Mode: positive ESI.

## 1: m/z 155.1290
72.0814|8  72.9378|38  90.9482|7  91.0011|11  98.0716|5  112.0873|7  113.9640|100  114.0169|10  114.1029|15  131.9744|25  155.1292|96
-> Composition C7H15N4+; not identified further. A better scan would help confirm this. Much of the strong signal is not assigned to this ion. Retention 15.7 min.

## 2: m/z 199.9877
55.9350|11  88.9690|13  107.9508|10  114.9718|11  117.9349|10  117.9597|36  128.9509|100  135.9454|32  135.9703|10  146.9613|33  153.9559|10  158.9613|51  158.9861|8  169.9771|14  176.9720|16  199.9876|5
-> Reads as inorganic or metal-containing ion. Confidence 0.80. Retention 15.7 min.

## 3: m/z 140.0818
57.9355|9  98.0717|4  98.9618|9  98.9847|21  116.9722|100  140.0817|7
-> Likely formula C6H9N3O ([M+H]+, ion C6H10N3O+). Much of the strong signal is not assigned to this ion. Retention 15.7 min.

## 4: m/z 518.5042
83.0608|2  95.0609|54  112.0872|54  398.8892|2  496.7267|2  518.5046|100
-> Likely formula C33H63N3O ([M+H]+, ion C33H64N3O+). Likely class: Fatty Acyls. A better scan would help confirm this. Confidence 0.92. Retention 15.7 min.
Fragment ions: 518.5046 = C33H64N3O+ precursor; 112.0872 = C5H10N3+; 95.0609 = C5H7N2+; 83.0608 = C4H7N2+
Structure candidates for C33H63N3O [M+H]+, most likely first: CCCCCCCCCCCCCCCCCCCCCCCCCCCC(=O)NCCc1c[nH]cn1 31%; not listed 69%

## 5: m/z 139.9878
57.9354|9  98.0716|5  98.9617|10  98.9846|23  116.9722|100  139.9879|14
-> Reads as inorganic or metal-containing ion. Confidence 0.80. Retention 15.7 min.

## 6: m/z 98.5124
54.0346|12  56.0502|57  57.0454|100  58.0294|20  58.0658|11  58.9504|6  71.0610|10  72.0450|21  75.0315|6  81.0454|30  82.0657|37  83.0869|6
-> Unassigned. Retention 15.7 min.

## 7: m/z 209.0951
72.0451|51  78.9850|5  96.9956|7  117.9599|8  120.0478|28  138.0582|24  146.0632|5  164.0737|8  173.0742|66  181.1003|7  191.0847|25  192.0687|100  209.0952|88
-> Tentative composition C7H17N2O3S+. The call may need more than this one scan. Confidence 0.84. Retention 15.8 min.
Fragment ions: 209.0952 = C7H17N2O3S+ precursor; 192.0687 = C7H14NO3S+ (loss of NH3); 191.0847 = C7H15N2O2S+ (loss of H2O); 181.1003 = C6H17N2O2S+ (loss of CO); 173.0742 = C7H13N2OS+ (loss of 2 H2O); 164.0737 = C6H14NO2S+ (loss of CH3NO); 146.0632 = C6H12NOS+ (loss of CH5NO2); 138.0582 = C4H12NO2S+ (loss of C3H5NO); 120.0478 = C4H10NOS+ (loss of C3H7NO2); 96.9956 = CH5O3S+ (loss of C6H12N2); 78.9850 = CH3O2S+ (loss of C6H14N2O); 72.0451 = C3H6NO+ (loss of C4H11NO2S)

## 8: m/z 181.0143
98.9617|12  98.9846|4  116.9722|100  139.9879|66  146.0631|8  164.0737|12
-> Reads as inorganic or metal-containing ion. Confidence 0.80. Retention 15.7 min.

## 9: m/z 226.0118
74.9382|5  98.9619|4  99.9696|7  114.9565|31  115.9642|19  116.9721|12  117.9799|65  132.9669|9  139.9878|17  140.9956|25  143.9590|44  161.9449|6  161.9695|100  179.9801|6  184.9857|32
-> Reads as inorganic or metal-containing ion. Confidence 0.80. Retention 15.7 min.

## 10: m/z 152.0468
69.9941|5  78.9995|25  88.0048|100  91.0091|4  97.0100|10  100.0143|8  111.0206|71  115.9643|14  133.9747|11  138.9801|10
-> Tentative composition C4H11NO3P+. This ion alone may not settle the call. Much of the strong signal is not assigned to this ion. Retention 15.8 min.

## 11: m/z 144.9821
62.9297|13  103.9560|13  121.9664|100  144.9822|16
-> Reads as inorganic or metal-containing ion. Confidence 0.80. Retention 15.7 min.

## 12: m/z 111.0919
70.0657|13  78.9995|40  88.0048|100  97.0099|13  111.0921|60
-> Composition C6H11N2+; not identified further. A better scan would help confirm this. Much of the strong signal is not assigned to this ion. Retention 15.8 min.

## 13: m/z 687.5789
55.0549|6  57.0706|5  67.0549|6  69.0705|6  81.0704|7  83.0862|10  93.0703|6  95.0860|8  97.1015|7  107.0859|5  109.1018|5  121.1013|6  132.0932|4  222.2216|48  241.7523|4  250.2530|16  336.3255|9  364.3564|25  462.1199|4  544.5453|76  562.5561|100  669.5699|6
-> Tentative composition C39H80N2O5P+. Confidence 0.61. Retention 15.7 min.
Fragment ions: 669.5699 = C39H78N2O4P+ (loss of H2O); 562.5561 = C37H72NO2+ (loss of C2H8NO3P); 544.5453 = C37H70NO+ (loss of C2H10NO4P); 250.2530 = C17H32N+; 222.2216 = C15H28N+; 121.1013 = C9H13+; 109.1018 = C8H13+; 107.0859 = C8H11+; 97.1015 = C7H13+; 95.0860 = C7H11+; 93.0703 = C7H9+; 83.0862 = C6H11+; 81.0704 = C6H9+; 69.0705 = C5H9+; 67.0549 = C5H7+; 57.0706 = C4H9+; 55.0549 = C4H7+
Structure candidates for C39H79N2O5P [M+H]+, most likely first: CCCCCCCCCCC=CC(O)C(COP(=O)(O)CCN)NC(=O)CCCCCCCCCCCCCCCCCCCCC (in silico) 9%; CCCCCCCCCCCCC=CC(O)C(COP(=O)(O)CCN)NC(=O)CCCCCCCCCCCCCCCCCCC (in silico) 5%; not listed 86%

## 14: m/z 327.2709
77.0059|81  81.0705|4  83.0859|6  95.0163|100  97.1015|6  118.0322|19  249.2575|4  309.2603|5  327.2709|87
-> Low-mass fragments fit 97.1015 C7H13+, 83.0859 C6H11+. Retention 15.8 min.

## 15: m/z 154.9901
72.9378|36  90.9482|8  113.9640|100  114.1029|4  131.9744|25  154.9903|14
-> Reads as inorganic or metal-containing ion. Confidence 0.80. Retention 15.8 min.

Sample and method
MS platform: Q Exactive
Run type: blank
Method: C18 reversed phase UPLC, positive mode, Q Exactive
Dataset: Massive Cotton pos gutcontent faeces
MassIVE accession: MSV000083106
